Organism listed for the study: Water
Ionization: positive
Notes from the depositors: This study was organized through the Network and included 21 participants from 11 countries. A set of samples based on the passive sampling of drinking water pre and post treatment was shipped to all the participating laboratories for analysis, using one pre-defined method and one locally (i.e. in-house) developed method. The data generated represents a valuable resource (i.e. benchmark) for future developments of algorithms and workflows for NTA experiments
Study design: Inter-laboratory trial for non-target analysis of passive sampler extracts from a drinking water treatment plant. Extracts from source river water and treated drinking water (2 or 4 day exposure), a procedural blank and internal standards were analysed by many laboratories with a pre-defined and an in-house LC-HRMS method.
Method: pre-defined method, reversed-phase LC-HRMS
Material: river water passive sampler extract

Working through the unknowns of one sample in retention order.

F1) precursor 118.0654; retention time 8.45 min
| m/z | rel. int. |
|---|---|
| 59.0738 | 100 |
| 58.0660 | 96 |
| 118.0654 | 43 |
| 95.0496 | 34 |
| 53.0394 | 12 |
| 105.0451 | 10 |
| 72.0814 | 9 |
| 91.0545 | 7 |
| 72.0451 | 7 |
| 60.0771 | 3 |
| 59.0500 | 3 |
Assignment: Composition C8H8N+; not identified further.

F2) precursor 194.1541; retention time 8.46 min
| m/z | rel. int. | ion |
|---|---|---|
| 194.1539 | 100 | C12H20NO+ (precursor) |
| 89.0602 | 7 |  |
| 135.0441 | 7 |  |
| 98.0604 | 4 | C5H8NO+ loss of C7H12 |
| 130.0168 | 4 |  |
| 107.0494 | 3 | C7H7O+ loss of C5H13N |
| 129.0202 | 3 |  |
| 81.0705 | 3 | C6H9+ loss of C6H11NO |
| 67.0550 | 3 | C5H7+ loss of C7H13NO |
| 58.0661 | 3 | C3H8N+ loss of C9H12O |
| 70.0659 | 3 | C4H8N+ loss of C8H12O |
| 93.0704 | 3 | C7H9+ loss of C5H11NO |
| 84.0814 | 2 | C5H10N+ loss of C7H10O |
| 79.0547 | 2 | C6H7+ loss of C6H13NO |
| 95.0859 | 2 | C7H11+ loss of C5H9NO |
| 137.0709 | 2 |  |
| 84.0450 | 1 | C4H6NO+ loss of C8H14 |
| 55.0550 | 1 | C4H7+ loss of C8H13NO |
Assignment: Tentative composition C12H20NO+. The call may need more than this one scan. Estimated probability 0.83.
Candidates for C12H19NO [M+H]+, with the chance of each: 1-azatricyclo[7.3.1.05,13]tridecan-2-one, O=C1CCC2CCCC3CCCN1C32 0.12; none of these 0.88

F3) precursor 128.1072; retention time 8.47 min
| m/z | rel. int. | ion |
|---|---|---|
| 128.1071 | 100 | C7H14NO+ (precursor) |
| 58.0660 | 46 | C3H8N+ loss of C4H6O |
| 55.0551 | 29 | C4H7+ loss of C3H7NO |
| 86.0969 | 12 | C5H12N+ loss of C2H2O |
| 110.0966 | 8 | C7H12N+ loss of H2O |
| 83.0860 | 6 | C6H11+ loss of CH3NO |
| 100.1124 | 6 | C6H14N+ loss of CO |
| 69.0705 | 6 | C5H9+ loss of C2H5NO |
| 98.0969 | 5 | C6H12N+ loss of CH2O |
Assignment: Likely formula C7H13NO ([M+H]+, ion C7H14NO+). Estimated probability 0.88.
Candidates for C7H13NO [M+H]+, with the chance of each: azepane-1-carbaldehyde, O=CN1CCCCCC1 0.07; azocan-2-one, O=C1CCCCCCN1 0.03; none of these 0.90

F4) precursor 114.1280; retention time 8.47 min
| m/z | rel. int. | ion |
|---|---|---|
| 70.0659 | 100 | C4H8N+ loss of C3H8 |
| 71.0863 | 58 | C5H11+ loss of C2H5N |
| 98.0968 | 30 | C6H12N+ loss of CH4 |
| 53.0030 | 28 |  |
| 74.0970 | 22 | C4H12N+ loss of C3H4 |
| 55.0550 | 21 | C4H7+ loss of C3H9N |
| 56.0584 | 21 |  |
| 72.0448 | 12 |  |
| 59.0500 | 12 |  |
| 69.0705 | 7 | C5H9+ loss of C2H7N |
| 58.0660 | 6 | C3H8N+ loss of C4H8 |
| 80.0581 | 6 |  |
| 57.0342 | 5 |  |
| 98.1034 | 4 |  |
Assignment: Tentative composition C7H16N+. Estimated probability 0.67.

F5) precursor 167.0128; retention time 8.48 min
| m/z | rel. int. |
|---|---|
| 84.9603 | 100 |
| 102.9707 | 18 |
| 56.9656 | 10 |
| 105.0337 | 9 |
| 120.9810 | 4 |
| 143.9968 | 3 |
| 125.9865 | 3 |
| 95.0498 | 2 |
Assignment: Reads as inorganic or metal-containing ion. Estimated probability 0.80.

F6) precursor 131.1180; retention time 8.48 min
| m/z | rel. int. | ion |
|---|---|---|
| 85.1017 | 100 |  |
| 57.0708 | 72 | C4H9+ loss of C2H6N2O |
| 131.1180 | 31 | C6H15N2O+ (precursor) |
| 58.0660 | 29 | C3H8N+ loss of C3H7NO |
| 72.0814 | 24 | C4H10N+ loss of C2H5NO |
| 103.0867 | 17 | C4H11N2O+ loss of C2H4 |
| 53.0029 | 15 | C3HO+ loss of C3H14N2 |
| 74.0971 | 9 | C4H12N+ loss of C2H3NO |
| 75.0560 | 7 | C2H7N2O+ loss of C4H8 |
| 86.1051 | 5 |  |
| 117.0043 | 4 |  |
| 56.9561 | 3 |  |
Assignment: Likely formula C6H14N2O ([M+H]+, ion C6H15N2O+). Estimated probability 0.93.
Candidates for C6H14N2O [M+H]+, with the chance of each: N-butyl-N-ethylnitrous amide, CCCCN(CC)N=O 0.31; none of these 0.69

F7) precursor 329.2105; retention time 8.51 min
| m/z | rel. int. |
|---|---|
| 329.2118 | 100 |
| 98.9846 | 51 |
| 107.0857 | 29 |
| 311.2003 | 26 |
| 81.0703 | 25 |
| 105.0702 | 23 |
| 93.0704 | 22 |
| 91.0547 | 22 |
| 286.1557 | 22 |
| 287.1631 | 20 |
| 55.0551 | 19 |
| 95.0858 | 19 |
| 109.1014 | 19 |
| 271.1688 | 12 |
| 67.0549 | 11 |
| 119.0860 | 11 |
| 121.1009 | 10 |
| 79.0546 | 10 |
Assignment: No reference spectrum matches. Formula: undetermined. Precursor loses H2O to 311.2003. Fragments with one fitting formula: 119.0860 C9H11+, 109.1014 C8H13+, 107.0857 C8H11+, 105.0702 C8H9+, 95.0858 C7H11+, 93.0704 C7H9+, 91.0547 C7H7+, 81.0703 C6H9+, 79.0546 C6H7+. Commonly read as 91.0547 (benzyl or tropylium), though other structures fit.

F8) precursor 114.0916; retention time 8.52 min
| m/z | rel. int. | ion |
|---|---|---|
| 114.0916 | 100 | C6H12NO+ (precursor) |
| 55.0551 | 58 | C4H7+ loss of C2H5NO |
| 69.0706 | 41 | C5H9+ loss of CH3NO |
| 97.1016 | 11 |  |
| 79.0547 | 8 | C6H7+ loss of H2O + NH3 |
| 58.0658 | 8 | C3H8N+ loss of C3H4O |
| 96.0811 | 6 | C6H10N+ loss of H2O |
| 72.0815 | 2 | C4H10N+ loss of C2H2O |
Assignment: [M+H]+ of C6H11NO, probably Caprolactam, OC1=NCCCCC1. Estimated probability 0.79.
Candidates for C6H11NO [M+H]+, with the chance of each: Caprolactam, OC1=NCCCCC1 0.79; none of these 0.21

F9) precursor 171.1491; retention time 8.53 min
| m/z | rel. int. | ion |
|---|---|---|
| 67.0550 | 100 | C5H7+ loss of C4H12N2O |
| 109.1015 | 67 | C8H13+ loss of CH6N2O |
| 55.0551 | 57 | C4H7+ loss of C5H12N2O |
| 74.0607 | 49 | C3H8NO+ loss of C6H11N |
| 100.1124 | 47 | C6H14N+ loss of C3H5NO |
| 58.0660 | 23 | C3H8N+ loss of C6H11NO |
| 83.0862 | 20 | C6H11+ loss of C3H8N2O |
| 72.0451 | 20 | C3H6NO+ loss of C6H13N |
| 171.1484 | 17 | C9H19N2O+ (precursor) |
| 99.0808 | 13 | C6H11O+ loss of C3H8N2 |
| 89.0715 | 13 | C3H9N2O+ loss of C6H10 |
| 81.0704 | 12 | C6H9+ loss of C3H10N2O |
| 126.0910 | 11 | C7H12NO+ loss of C2H7N |
| 69.0706 | 10 | C5H9+ loss of C4H10N2O |
| 86.0607 | 9 | C4H8NO+ loss of C5H11N |
| 88.9531 | 9 |  |
| 57.0707 | 8 | C4H9+ loss of C5H10N2O |
| 97.1016 | 7 | C7H13+ loss of C2H6N2O |
Assignment: Likely formula C9H18N2O ([M+H]+, ion C9H19N2O+). Estimated probability 0.82.

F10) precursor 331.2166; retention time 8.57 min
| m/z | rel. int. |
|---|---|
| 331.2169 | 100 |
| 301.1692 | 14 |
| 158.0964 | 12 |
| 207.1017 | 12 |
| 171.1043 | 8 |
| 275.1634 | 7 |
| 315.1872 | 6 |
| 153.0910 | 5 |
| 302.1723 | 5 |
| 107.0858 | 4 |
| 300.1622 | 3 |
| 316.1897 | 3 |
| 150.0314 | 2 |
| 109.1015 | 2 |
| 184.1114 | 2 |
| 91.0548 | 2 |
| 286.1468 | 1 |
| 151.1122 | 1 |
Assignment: Tentative composition C23H27N2+.

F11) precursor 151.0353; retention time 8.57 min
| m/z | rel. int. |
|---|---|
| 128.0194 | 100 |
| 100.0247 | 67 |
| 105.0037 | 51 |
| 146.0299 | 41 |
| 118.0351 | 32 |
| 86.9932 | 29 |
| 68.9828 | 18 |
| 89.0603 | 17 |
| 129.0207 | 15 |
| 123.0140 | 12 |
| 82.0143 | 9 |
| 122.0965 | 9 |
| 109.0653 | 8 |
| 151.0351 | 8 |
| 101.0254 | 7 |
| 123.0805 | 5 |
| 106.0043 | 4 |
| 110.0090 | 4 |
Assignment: Likely magnesium adduct ion: MgC5H7N2O2+. Estimated probability 0.79.

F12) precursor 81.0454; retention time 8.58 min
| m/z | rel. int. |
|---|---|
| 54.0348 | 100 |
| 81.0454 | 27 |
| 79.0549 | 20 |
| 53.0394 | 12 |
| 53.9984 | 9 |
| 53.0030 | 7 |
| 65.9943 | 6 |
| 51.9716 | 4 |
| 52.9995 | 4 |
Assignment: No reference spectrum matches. Formula: undetermined. Precursor loses HCN to 54.0348.

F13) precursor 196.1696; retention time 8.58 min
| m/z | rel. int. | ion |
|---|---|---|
| 196.1695 | 100 | C12H22NO+ (precursor) |
| 55.0551 | 8 | C4H7+ loss of C8H15NO |
| 95.0859 | 6 | C7H11+ loss of C5H11NO |
| 67.0550 | 6 | C5H7+ loss of C7H15NO |
| 81.0705 | 4 | C6H9+ loss of C6H13NO |
| 69.0706 | 4 | C5H9+ loss of C7H13NO |
| 84.0450 | 3 | C4H6NO+ loss of C8H16 |
| 79.0548 | 3 | C6H7+ loss of C6H15NO |
| 93.0703 | 2 | C7H9+ loss of C5H13NO |
| 57.0707 | 1 | C4H9+ loss of C8H13NO |
| 83.0861 | 1 | C6H11+ loss of C6H11NO |
| 70.0658 | 1 | C4H8N+ loss of C8H14O |
| 84.0811 | 1 | C5H10N+ loss of C7H12O |
| 56.0503 | 1 | C3H6N+ loss of C9H16O |
| 55.0187 | 1 | C3H3O+ loss of C9H19N |
| 91.0548 | 1 | C7H7+ loss of C5H15NO |
| 98.0967 | 1 | C6H12N+ loss of C6H10O |
| 96.0897 | 1 |  |
Assignment: Likely formula C12H21NO ([M+H]+, ion C12H22NO+). Estimated probability 0.75.
Candidates for C12H21NO [M+H]+, with the chance of each: 5-[(E)-oct-1-enyl]pyrrolidin-2-one, CCCCCCC=CC1CCC(=O)N1 0.17; none of these 0.83

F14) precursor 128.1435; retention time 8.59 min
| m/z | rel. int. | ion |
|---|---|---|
| 128.1434 | 100 | C8H18N+ (precursor) |
| 58.0660 | 11 | C3H8N+ loss of C5H10 |
| 55.0552 | 9 | C4H7+ loss of C4H11N |
| 110.0967 | 3 |  |
| 83.0861 | 2 | C6H11+ loss of C2H7N |
| 86.0969 | 2 | C5H12N+ loss of C3H6 |
| 69.0706 | 2 | C5H9+ loss of C3H9N |
| 98.0970 | 1 | C6H12N+ loss of C2H6 |
| 100.1126 | 1 | C6H14N+ loss of C2H4 |
Assignment: Likely formula C8H17N ([M+H]+, ion C8H18N+). Estimated probability 0.85.
Candidates for C8H17N [M+H]+, with the chance of each: N-ethylhex-2-en-1-amine, CCCC=CCNCC 0.21; N-Ethyl-hexahydro-1H-azepine, CCN1CCCCCC1 0.05; N-Ethylcyclohexylamine, CCNC1CCCCC1 0.03; none of these 0.71

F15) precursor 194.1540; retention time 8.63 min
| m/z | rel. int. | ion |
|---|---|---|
| 194.1539 | 100 | C12H20NO+ (precursor) |
| 89.0602 | 7 |  |
| 135.0441 | 6 |  |
| 130.0166 | 4 |  |
| 70.0659 | 3 | C4H8N+ loss of C8H12O |
| 107.0495 | 3 | C7H7O+ loss of C5H13N |
| 67.0551 | 3 | C5H7+ loss of C7H13NO |
| 98.0605 | 3 | C5H8NO+ loss of C7H12 |
| 129.0202 | 3 |  |
| 81.0706 | 3 | C6H9+ loss of C6H11NO |
| 58.0660 | 3 | C3H8N+ loss of C9H12O |
| 84.0814 | 2 | C5H10N+ loss of C7H10O |
| 93.0703 | 2 | C7H9+ loss of C5H11NO |
| 148.0276 | 2 |  |
| 79.0548 | 2 | C6H7+ loss of C6H13NO |
| 95.0858 | 2 | C7H11+ loss of C5H9NO |
| 55.0550 | 2 | C4H7+ loss of C8H13NO |
| 135.1166 | 2 | C10H15+ loss of C2H5NO |
Assignment: Tentative composition C12H20NO+. The call may need more than this one scan. Estimated probability 0.83.
Candidates for C12H19NO [M+H]+, with the chance of each: 1-azatricyclo[7.3.1.05,13]tridecan-2-one, O=C1CCC2CCCC3CCCN1C32 0.12; none of these 0.88

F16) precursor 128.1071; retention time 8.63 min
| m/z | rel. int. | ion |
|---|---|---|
| 128.1071 | 100 | C7H14NO+ (precursor) |
| 58.0660 | 32 | C3H8N+ loss of C4H6O |
| 55.0551 | 24 | C4H7+ loss of C3H7NO |
| 110.0968 | 9 | C7H12N+ loss of H2O |
| 86.0969 | 8 | C5H12N+ loss of C2H2O |
| 83.0859 | 4 | C6H11+ loss of CH3NO |
| 69.0705 | 4 | C5H9+ loss of C2H5NO |
| 100.1123 | 4 | C6H14N+ loss of CO |
| 98.0970 | 3 | C6H12N+ loss of CH2O |
| 56.0502 | 3 | C3H6N+ loss of C4H8O |
| 58.0296 | 3 | C2H4NO+ loss of C5H10 |
Assignment: Likely formula C7H13NO ([M+H]+, ion C7H14NO+). Estimated probability 0.88.
Candidates for C7H13NO [M+H]+, with the chance of each: azepane-1-carbaldehyde, O=CN1CCCCCC1 0.07; azocan-2-one, O=C1CCCCCCN1 0.03; none of these 0.90

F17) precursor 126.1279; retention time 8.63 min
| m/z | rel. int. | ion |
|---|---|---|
| 58.0660 | 100 | C3H8N+ loss of C5H8 |
| 86.0970 | 27 | C5H12N+ loss of C3H4 |
| 126.1279 | 17 | C8H16N+ (precursor) |
| 84.9604 | 8 |  |
| 55.0551 | 6 | C4H7+ loss of C4H9N |
| 81.0704 | 5 | C6H9+ loss of C2H7N |
Assignment: Tentative composition C8H16N+. Estimated probability 0.68.

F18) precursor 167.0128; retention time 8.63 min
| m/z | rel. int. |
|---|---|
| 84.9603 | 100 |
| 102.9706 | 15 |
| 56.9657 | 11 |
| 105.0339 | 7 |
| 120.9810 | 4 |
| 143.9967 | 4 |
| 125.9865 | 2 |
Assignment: Reads as inorganic or metal-containing ion. Estimated probability 0.80.

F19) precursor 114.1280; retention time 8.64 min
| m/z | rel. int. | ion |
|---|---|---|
| 70.0659 | 100 | C4H8N+ loss of C3H8 |
| 71.0862 | 53 | C5H11+ loss of C2H5N |
| 53.0030 | 27 |  |
| 55.0550 | 19 | C4H7+ loss of C3H9N |
| 98.0969 | 11 | C6H12N+ loss of CH4 |
| 72.0451 | 11 |  |
| 74.0971 | 9 | C4H12N+ loss of C3H4 |
| 56.0585 | 8 |  |
| 58.0658 | 8 | C3H8N+ loss of C4H8 |
| 69.0707 | 6 | C5H9+ loss of C2H7N |
| 56.0503 | 6 | C3H6N+ loss of C4H10 |
| 72.0814 | 5 | C4H10N+ loss of C3H6 |
| 61.9340 | 4 |  |
Assignment: Tentative composition C7H16N+. Estimated probability 0.67.

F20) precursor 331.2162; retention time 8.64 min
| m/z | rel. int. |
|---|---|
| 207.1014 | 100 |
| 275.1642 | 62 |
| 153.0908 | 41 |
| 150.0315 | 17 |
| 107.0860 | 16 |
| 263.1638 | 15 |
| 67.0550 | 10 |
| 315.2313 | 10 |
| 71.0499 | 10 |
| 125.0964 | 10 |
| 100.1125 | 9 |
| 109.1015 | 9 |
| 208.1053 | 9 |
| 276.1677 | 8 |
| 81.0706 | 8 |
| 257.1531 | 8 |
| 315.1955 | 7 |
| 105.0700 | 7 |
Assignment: Tentative composition C23H27N2+. A better scan would help confirm this. Much of the strong signal is not assigned to this ion.

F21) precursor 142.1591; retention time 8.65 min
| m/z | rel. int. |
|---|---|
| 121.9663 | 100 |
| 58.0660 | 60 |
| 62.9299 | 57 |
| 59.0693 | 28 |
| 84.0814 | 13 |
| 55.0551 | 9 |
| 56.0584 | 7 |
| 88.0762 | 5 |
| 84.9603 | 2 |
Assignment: Composition C9H20N+; not identified further. A better scan would help confirm this. Much of the strong signal is not assigned to this ion.

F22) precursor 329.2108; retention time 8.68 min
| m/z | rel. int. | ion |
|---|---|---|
| 329.2109 | 100 | C21H29O3+ (precursor) |
| 98.9844 | 51 |  |
| 100.1124 | 24 |  |
| 105.0702 | 22 | C8H9+ |
| 107.0857 | 18 | C8H11+ |
| 91.0548 | 17 | C7H7+ |
| 95.0861 | 17 | C7H11+ |
| 287.1624 | 15 |  |
| 271.1683 | 10 |  |
| 79.0549 | 9 | C6H7+ |
| 93.0704 | 8 | C7H9+ |
| 69.0707 | 8 | C5H9+ |
| 55.0550 | 7 | C4H7+ |
| 231.1378 | 7 | C15H19O2+ loss of C6H10O |
| 81.0701 | 6 | C6H9+ |
| 217.1237 | 6 | C14H17O2+ loss of C7H12O |
| 67.0549 | 6 | C5H7+ |
| 95.0495 | 6 | C6H7O+ |
Assignment: Likely formula C21H28O3 ([M+H]+, ion C21H29O3+). Estimated probability 0.72.
Candidates for C21H28O3 [M+H]+, with the chance of each: CCCCCc1cc(O)c2c(c1)OC(C)(C)C1=C2CC(C)CC1=O 0.11; CCCCCc1cc(O)c2c(c1)OC(C)(C)C1=C2C(=O)C(C)CC1 0.05; none of these 0.84

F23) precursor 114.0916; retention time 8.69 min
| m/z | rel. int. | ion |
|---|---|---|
| 114.0916 | 100 | C6H12NO+ (precursor) |
| 55.0551 | 59 | C4H7+ loss of C2H5NO |
| 69.0706 | 41 | C5H9+ loss of CH3NO |
| 97.1016 | 11 |  |
| 58.0659 | 7 | C3H8N+ loss of C3H4O |
| 79.0547 | 6 | C6H7+ loss of H2O + NH3 |
| 96.0813 | 6 | C6H10N+ loss of H2O |
| 86.0605 | 3 | C4H8NO+ loss of C2H4 |
| 71.0298 | 2 |  |
| 71.0861 | 2 |  |
Assignment: Likely formula C6H11NO ([M+H]+, ion C6H12NO+). Estimated probability 0.78.
Candidates for C6H11NO [M+H]+, with the chance of each: Caprolactam, OC1=NCCCCC1 0.10; none of these 0.90

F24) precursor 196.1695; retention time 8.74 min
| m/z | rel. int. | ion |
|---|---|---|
| 196.1695 | 100 | C12H22NO+ (precursor) |
| 55.0551 | 8 | C4H7+ loss of C8H15NO |
| 67.0550 | 6 | C5H7+ loss of C7H15NO |
| 81.0705 | 6 | C6H9+ loss of C6H13NO |
| 84.0450 | 4 | C4H6NO+ loss of C8H16 |
| 95.0860 | 4 | C7H11+ loss of C5H11NO |
| 69.0707 | 4 | C5H9+ loss of C7H13NO |
| 83.0860 | 2 | C6H11+ loss of C6H11NO |
| 93.0701 | 2 | C7H9+ loss of C5H13NO |
| 57.0707 | 1 | C4H9+ loss of C8H13NO |
| 70.0658 | 1 | C4H8N+ loss of C8H14O |
| 91.0546 | 1 | C7H7+ loss of C5H15NO |
| 55.0186 | 1 | C3H3O+ loss of C9H19N |
| 84.0810 | 1 | C5H10N+ loss of C7H12O |
| 79.0549 | 1 | C6H7+ loss of C6H15NO |
| 121.1015 | 1 | C9H13+ loss of C3H9NO |
| 56.0503 | 1 | C3H6N+ loss of C9H16O |
| 97.1014 | 1 | C7H13+ loss of C5H9NO |
Assignment: Likely formula C12H21NO ([M+H]+, ion C12H22NO+). Estimated probability 0.75.
Candidates for C12H21NO [M+H]+, with the chance of each: 5-[(E)-oct-1-enyl]pyrrolidin-2-one, CCCCCCC=CC1CCC(=O)N1 0.17; none of these 0.83

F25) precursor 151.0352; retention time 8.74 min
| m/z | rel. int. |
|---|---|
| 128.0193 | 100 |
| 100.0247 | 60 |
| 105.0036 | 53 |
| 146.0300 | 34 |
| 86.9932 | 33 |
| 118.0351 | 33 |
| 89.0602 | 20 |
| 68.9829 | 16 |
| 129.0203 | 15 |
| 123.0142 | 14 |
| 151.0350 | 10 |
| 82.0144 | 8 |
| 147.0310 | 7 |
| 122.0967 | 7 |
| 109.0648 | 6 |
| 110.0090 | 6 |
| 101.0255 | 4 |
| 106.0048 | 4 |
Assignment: Likely magnesium adduct ion: MgC5H7N2O2+. Estimated probability 0.79.
